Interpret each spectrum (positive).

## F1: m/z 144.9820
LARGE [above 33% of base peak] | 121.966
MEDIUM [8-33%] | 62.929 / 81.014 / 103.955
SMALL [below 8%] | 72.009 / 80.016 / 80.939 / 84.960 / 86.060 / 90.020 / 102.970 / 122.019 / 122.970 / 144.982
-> Reads as inorganic or metal-containing ion. Confidence 0.80. Observed at 6.5 min.

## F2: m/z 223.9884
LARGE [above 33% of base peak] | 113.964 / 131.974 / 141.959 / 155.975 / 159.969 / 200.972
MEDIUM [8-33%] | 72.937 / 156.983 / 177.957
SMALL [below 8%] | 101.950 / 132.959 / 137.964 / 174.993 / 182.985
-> Reads as inorganic or metal-containing ion. Confidence 0.80. Observed at 6.7 min.

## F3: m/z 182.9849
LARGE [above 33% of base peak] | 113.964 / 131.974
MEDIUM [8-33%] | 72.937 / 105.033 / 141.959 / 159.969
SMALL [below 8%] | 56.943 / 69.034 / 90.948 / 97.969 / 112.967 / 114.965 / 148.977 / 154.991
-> Reads as inorganic or metal-containing ion. Confidence 0.80. Observed at 6.6 min.

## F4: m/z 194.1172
LARGE [above 33% of base peak] | 135.044 [C8H7O2+ (loss of C3H9N)] / 194.117 [C11H16NO2+ (precursor)]
MEDIUM [8-33%] | 58.066 [C3H8N+ (loss of C8H8O2)]
SMALL [below 8%] | 59.073 / 107.049 [C7H7O+ (loss of C4H9NO)] / 111.968 / 112.967 / 116.968 / 129.979 / 136.047
-> Tentatively (4-carboxyphenyl)methyl-trimethylazanium, C[N+](C)(C)Cc1ccc(C(=O)O)cc1 (C11H16NO2, [M]+). Confidence 0.58. Observed at 6.7 min.
Structure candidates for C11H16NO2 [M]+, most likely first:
- 0.58 (4-carboxyphenyl)methyl-trimethylazanium, C[N+](C)(C)Cc1ccc(C(=O)O)cc1
- 0.06 (3-carboxyphenyl)methyl-trimethylazanium, C[N+](C)(C)Cc1cccc(C(=O)O)c1
- 0.36 not listed

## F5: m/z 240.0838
LARGE [above 33% of base peak] | 87.044 [C4H7O2+ (loss of C5H8NNaO3)] / 172.097 [C8H14NO3+ (loss of CHNaO2)]
MEDIUM [8-33%] | 158.081 [C7H12NO3+ (loss of C2H3NaO2)] / 240.084 [C9H15NNaO5+ (precursor)]
SMALL [below 8%] | 57.070 / 69.918 / 73.029 [C3H5O2+ (loss of C6H10NNaO3)] / 73.065 / 81.070 / 83.086 / 86.060 / 89.060 / 173.100 / 180.063
-> Best ion formula, uncertain: C9H15NNaO5+. Another ion of the same compound would help confirm this. Confidence 0.66. Observed at 6.6 min.

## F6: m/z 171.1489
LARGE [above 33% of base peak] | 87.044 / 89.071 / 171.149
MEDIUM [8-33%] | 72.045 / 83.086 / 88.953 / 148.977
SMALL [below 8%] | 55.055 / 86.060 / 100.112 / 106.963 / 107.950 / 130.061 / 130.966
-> Ion C9H19N2O+, likely [M+H]+ of C9H18N2O; structure open. Much of the strong signal is not assigned to this ion. Observed at 6.6 min.

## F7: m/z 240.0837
LARGE [above 33% of base peak] | 87.044 [C4H7O2+ (loss of C5H8NNaO3)] / 158.081 [C7H12NO3+ (loss of C2H3NaO2)] / 172.097 [C8H14NO3+ (loss of CHNaO2)]
MEDIUM [8-33%] | 240.084 [C9H15NNaO5+ (precursor)]
SMALL [below 8%] | 57.070 / 64.046 / 69.070 / 86.060 / 88.047 / 89.059 / 109.101 / 126.054 / 173.100 / 176.959
-> Ion C9H15NNaO5+, likely [M+Na]+ of C9H15NO5; structure open. Another ion of the same compound would help confirm this. Confidence 0.80. Observed at 6.2 min.

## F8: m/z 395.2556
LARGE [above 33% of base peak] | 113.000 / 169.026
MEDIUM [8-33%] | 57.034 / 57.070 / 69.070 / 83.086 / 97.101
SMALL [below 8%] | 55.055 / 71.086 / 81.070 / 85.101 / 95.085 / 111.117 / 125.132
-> Formula candidates: C19H40O6P+ (score 0.64, explains 100%); C24H36NaO3+ (score 0.18, explains 100%). The first would be C19H39O6P as [M+H]+. Under C19H40O6P+: assigned ions: 169.026 C4H10O5P+, 113.000 CH6O4P+, 111.117 C8H15+, 97.101 C7H13+, 95.085 C7H11+, 83.086 C6H11+, 71.086 C5H11+, 69.070 C5H9+, 57.070 C4H9+, 57.034 C3H5O+. Observed at 6.8 min.

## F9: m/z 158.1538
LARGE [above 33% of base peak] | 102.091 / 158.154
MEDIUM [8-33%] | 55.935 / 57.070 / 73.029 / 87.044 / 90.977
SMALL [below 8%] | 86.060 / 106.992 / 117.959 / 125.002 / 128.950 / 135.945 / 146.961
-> Ion C9H20NO+, likely [M+H]+ of C9H19NO; structure open. Observed at 6.4 min.

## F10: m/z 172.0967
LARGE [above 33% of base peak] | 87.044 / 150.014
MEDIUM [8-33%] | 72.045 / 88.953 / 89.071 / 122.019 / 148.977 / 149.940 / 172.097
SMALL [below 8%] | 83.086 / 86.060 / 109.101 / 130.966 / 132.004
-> Best ion formula, uncertain: C8H14NO3+. Observed at 6.3 min.

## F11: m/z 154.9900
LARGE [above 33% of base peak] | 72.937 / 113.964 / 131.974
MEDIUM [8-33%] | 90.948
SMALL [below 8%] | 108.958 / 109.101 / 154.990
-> Reads as inorganic or metal-containing ion. Confidence 0.80. Observed at 6.5 min.

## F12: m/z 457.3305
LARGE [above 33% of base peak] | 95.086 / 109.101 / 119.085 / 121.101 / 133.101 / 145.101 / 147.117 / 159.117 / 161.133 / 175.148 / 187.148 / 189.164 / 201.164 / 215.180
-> Formula candidates: C29H45O4+ (score 0.90, explains 100%). Under C29H45O4+: assigned ions: 215.180 C16H23+, 201.164 C15H21+, 189.164 C14H21+, 187.148 C14H19+, 175.148 C13H19+, 161.133 C12H17+, 159.117 C12H15+, 147.117 C11H15+, 145.101 C11H13+, 133.101 C10H13+, 121.101 C9H13+, 119.085 C9H11+, 109.101 C8H13+, 95.086 C7H11+. Observed at 6.6 min.

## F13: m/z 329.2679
LARGE [above 33% of base peak] | 67.055 [C5H7+] / 71.086 [C5H11+] / 76.039 / 81.070 [C6H9+] / 85.101 [C6H13+] / 95.085 [C7H11+] / 99.080 [C6H11O+] / 109.101 [C8H13+] / 113.096 [C7H13O+] / 279.232 [C18H31O2+ (loss of CH6O2)]
MEDIUM [8-33%] | 69.070 [C5H9+] / 121.101 [C9H13+] / 147.117 [C11H15+ (loss of C8H22O4)] / 149.132 [C11H17+ (loss of C8H20O4)]
-> Tentatively the lipid FA 18:1;O2 methyl ester (C19H36O4, [M+H]+). Confidence 0.58. Observed at 6.4 min.

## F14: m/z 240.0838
LARGE [above 33% of base peak] | 87.044 [C4H7O2+ (loss of C5H8NNaO3)] / 158.081 [C7H12NO3+ (loss of C2H3NaO2)] / 172.097 [C8H14NO3+ (loss of CHNaO2)]
MEDIUM [8-33%] | 240.083 [C9H15NNaO5+ (precursor)]
SMALL [below 8%] | 57.070 / 69.070 / 73.029 / 81.070 / 86.060 / 89.060 / 91.054 / 95.085 / 97.101 / 176.960
-> Ion C9H15NNaO5+, likely [M+Na]+ of C9H15NO5; structure open. Another ion of the same compound would help confirm this. Confidence 0.82. Observed at 6.4 min.

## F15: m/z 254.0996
LARGE [above 33% of base peak] | 87.044 [C4H7O2+ (loss of C6H10NNaO3)] / 172.097 [C8H14NO3+ (loss of C2H3NaO2)]
MEDIUM [8-33%] | 186.112 [C9H16NO3+ (loss of CHNaO2)] / 254.099 [C10H17NNaO5+ (precursor)]
SMALL [below 8%] | 57.070 / 71.086 / 83.085 / 88.047 / 95.086 / 101.060 [C5H9O2+ (loss of C5H8NNaO3)] / 173.100 / 194.078 [C8H13NNaO3+ (loss of C2H4O2)] / 195.139 / 213.037
-> Tentatively 2-[acetyl(2-acetyloxyethyl)amino]ethyl acetate, CC(=O)OCCN(CCOC(C)=O)C(C)=O (C10H17NO5, [M+Na]+). Likely class: Carboxylic acids and derivatives. Confidence 0.65. Observed at 6.9 min.
Structure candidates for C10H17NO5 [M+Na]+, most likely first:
- 0.65 2-[acetyl(2-acetyloxyethyl)amino]ethyl acetate, CC(=O)OCCN(CCOC(C)=O)C(C)=O
- 0.35 not listed

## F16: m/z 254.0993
LARGE [above 33% of base peak] | 87.044 [C4H7O2+ (loss of C6H10NNaO3)] / 172.097 [C8H14NO3+ (loss of C2H3NaO2)]
MEDIUM [8-33%] | 186.113 [C9H16NO3+ (loss of CHNaO2)] / 254.100 [C10H17NNaO5+ (precursor)]
SMALL [below 8%] | 57.070 / 69.070 / 71.086 / 81.070 / 83.086 / 86.060 / 95.085 / 101.060 [C5H9O2+ (loss of C5H8NNaO3)] / 109.101 [C8H13+ (loss of C2H4NNaO5)] / 194.078 [C8H13NNaO3+ (loss of C2H4O2)]
-> Tentatively 2-[acetyl(2-acetyloxyethyl)amino]ethyl acetate, CC(=O)OCCN(CCOC(C)=O)C(C)=O (C10H17NO5, [M+Na]+). Likely class: Carboxylic acids and derivatives. Confidence 0.64. Observed at 6.5 min.
Structure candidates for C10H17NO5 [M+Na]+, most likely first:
- 0.64 2-[acetyl(2-acetyloxyethyl)amino]ethyl acetate, CC(=O)OCCN(CCOC(C)=O)C(C)=O
- 0.36 not listed

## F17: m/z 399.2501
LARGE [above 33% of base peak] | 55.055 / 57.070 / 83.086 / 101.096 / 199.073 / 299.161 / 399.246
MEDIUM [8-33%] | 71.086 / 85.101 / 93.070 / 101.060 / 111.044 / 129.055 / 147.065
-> Low-mass fragments fit 111.044 C6H7O2+, 101.096 C6H13O+, 93.070 C7H9+, 85.101 C6H13+, 83.086 C6H11+, 71.086 C5H11+, 57.070 C4H9+, 55.055 C4H7+. Formula candidates: C18H40O7P+ (score 0.35, explains 94%). Observed at 6.7 min.

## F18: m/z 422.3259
LARGE [above 33% of base peak] | 159.117 [C12H15+] / 215.180 [C16H23+] / 327.268 [C23H35O+ (loss of C2H9NO3)] / 355.262 [C24H35O2+ (loss of CH9NO2)] / 373.274 [C24H37O3+ (loss of CH7NO)]
MEDIUM [8-33%] | 95.085 [C7H11+] / 107.086 [C8H11+] / 121.101 [C9H13+] / 133.101 [C10H13+] / 147.117 [C11H15+] / 217.159 [C15H21O+] / 337.251 / 365.286 / 405.301 [C25H41O4+ (loss of NH3)]
-> Tentatively methyl (3alpha)-3-hydroxy-12-oxocholan-24-oate, COC(=O)CCC(C)C1CCC2C3CCC4CC(O)CCC4(C)C3CC(=O)C12C or a related isomer (C25H40O4, [M+NH4]+). Confidence 0.63. Observed at 6.2 min.
Structure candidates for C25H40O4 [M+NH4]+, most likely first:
- 0.14 methyl (3alpha)-3-hydroxy-12-oxocholan-24-oate, COC(=O)CCC(C)C1CCC2C3CCC4CC(O)CCC4(C)C3CC(=O)C12C
- 0.08 COC(=O)CCC(C)C1CCC2C3CCC4CCCCC4(C)C3C(O)C(=O)C12C
- 0.03 CCC1C(=O)C2C3CCC(C(C)C(=O)OC)C3(C)CCC2C2(C)CCC(O)CC12
- 0.03 COC1CCC2(C)C(CCC3C2CC(=O)C2(C)C(C(C)CCC(=O)O)CCC32)C1
- 0.72 not listed

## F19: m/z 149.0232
LARGE [above 33% of base peak] | 105.034 [C7H5O+ (loss of CO2)] / 149.024 [C8H5O3+ (precursor)]
MEDIUM [8-33%] | 67.935 / 108.055 / 121.029 [C7H5O2+ (loss of CO)] / 123.964 / 124.968
SMALL [below 8%] | 64.928 / 81.878 / 97.126 / 105.070 / 121.076
-> Best ion formula, uncertain: C8H5O3+. Confidence 0.64. Observed at 6.9 min.

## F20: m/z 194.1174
LARGE [above 33% of base peak] | 135.044 [C8H7O2+ (loss of C3H9N)] / 194.118 [C11H16NO2+ (precursor)]
MEDIUM [8-33%] | 58.066 [C3H8N+ (loss of C8H8O2)]
SMALL [below 8%] | 107.049 / 111.968 / 116.968 / 136.048
-> Tentatively (4-carboxyphenyl)methyl-trimethylazanium, C[N+](C)(C)Cc1ccc(C(=O)O)cc1 (C11H16NO2, [M]+). Confidence 0.58. Observed at 6.3 min.
Structure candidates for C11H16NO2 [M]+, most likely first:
- 0.58 (4-carboxyphenyl)methyl-trimethylazanium, C[N+](C)(C)Cc1ccc(C(=O)O)cc1
- 0.06 (3-carboxyphenyl)methyl-trimethylazanium, C[N+](C)(C)Cc1cccc(C(=O)O)c1
- 0.36 not listed

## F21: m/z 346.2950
LARGE [above 33% of base peak] | 80.948 / 81.070 [C6H9+] / 90.977 / 95.086 [C7H11+] / 279.232 [C18H31O2+ (loss of CH9NO2)]
MEDIUM [8-33%] | 67.055 [C5H7+] / 71.086 [C5H11+] / 107.086 [C8H11+] / 109.101 [C8H13+] / 121.101 [C9H13+] / 123.117 [C9H15+] / 133.101 [C10H13+] / 137.133 [C10H17+] / 293.247 [C19H33O2+ (loss of 2 H2O + NH3)]
-> Ion formula C19H40NO4+; adduct and structure open. Another ion of the same compound would help confirm this. Confidence 0.94. Observed at 6.4 min.

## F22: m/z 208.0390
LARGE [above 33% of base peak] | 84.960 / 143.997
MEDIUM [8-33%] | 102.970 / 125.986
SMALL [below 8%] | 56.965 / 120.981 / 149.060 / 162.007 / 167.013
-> Likely calcium adduct ion: CaC7H10N3O2+. Confidence 0.80. Observed at 6.7 min.

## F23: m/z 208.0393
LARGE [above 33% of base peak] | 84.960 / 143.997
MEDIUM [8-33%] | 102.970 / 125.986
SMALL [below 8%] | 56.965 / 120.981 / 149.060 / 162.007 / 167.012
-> Likely calcium adduct ion: CaC7H10N3O2+. Confidence 0.80. Observed at 6.3 min.

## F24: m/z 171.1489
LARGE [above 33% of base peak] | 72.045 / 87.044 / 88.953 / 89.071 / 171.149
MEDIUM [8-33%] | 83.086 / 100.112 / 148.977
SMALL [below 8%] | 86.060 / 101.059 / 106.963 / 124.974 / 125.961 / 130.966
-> Ion C9H19N2O+, likely [M+H]+ of C9H18N2O; structure open. Much of the strong signal is not assigned to this ion. Observed at 6.4 min.

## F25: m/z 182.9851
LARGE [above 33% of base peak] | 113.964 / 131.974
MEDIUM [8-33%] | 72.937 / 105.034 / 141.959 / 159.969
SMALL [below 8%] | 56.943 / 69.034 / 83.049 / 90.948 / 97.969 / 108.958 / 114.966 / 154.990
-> Reads as inorganic or metal-containing ion. Confidence 0.80. Observed at 6.2 min.

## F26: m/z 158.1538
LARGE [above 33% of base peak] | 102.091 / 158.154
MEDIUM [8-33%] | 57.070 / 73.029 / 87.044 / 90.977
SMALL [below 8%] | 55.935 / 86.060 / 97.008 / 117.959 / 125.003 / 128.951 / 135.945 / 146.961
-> Best ion formula, uncertain: C9H20NO+. Observed at 6.7 min.

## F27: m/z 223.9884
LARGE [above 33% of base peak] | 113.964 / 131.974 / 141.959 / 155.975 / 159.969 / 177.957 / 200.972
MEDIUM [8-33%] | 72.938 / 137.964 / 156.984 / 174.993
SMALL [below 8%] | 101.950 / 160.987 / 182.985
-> Reads as inorganic or metal-containing ion. Confidence 0.80. Observed at 6.2 min.

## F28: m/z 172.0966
LARGE [above 33% of base peak] | 87.044 [C4H7O2+ (loss of C4H7NO)]
MEDIUM [8-33%] | 72.045 [C3H6NO+ (loss of C5H8O2)] / 88.953 / 89.071 / 122.019 / 148.977 / 149.940 / 150.014 / 172.098 [C8H14NO3+ (precursor)]
SMALL [below 8%] | 83.086 [C6H11+ (loss of C2H3NO3)] / 100.112 [C6H14N+ (loss of C2O3)] / 130.061 / 130.967 / 132.003
-> Best ion formula, uncertain: C8H14NO3+. Confidence 0.72. Observed at 6.5 min.

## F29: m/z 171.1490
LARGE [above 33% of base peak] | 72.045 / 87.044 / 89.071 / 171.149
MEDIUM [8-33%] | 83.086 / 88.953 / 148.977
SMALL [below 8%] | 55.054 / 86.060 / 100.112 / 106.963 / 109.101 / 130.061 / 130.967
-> Ion C9H19N2O+, likely [M+H]+ of C9H18N2O; structure open. Observed at 6.8 min.

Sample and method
Organism: Mus musculus
Instrument: Q Exactive
Preparation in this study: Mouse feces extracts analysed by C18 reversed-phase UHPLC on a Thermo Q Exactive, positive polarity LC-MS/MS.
Sample: material: feces; medium: normal chow diet; genotype: Fpr1 knockout
Title: SEED - Fpr1
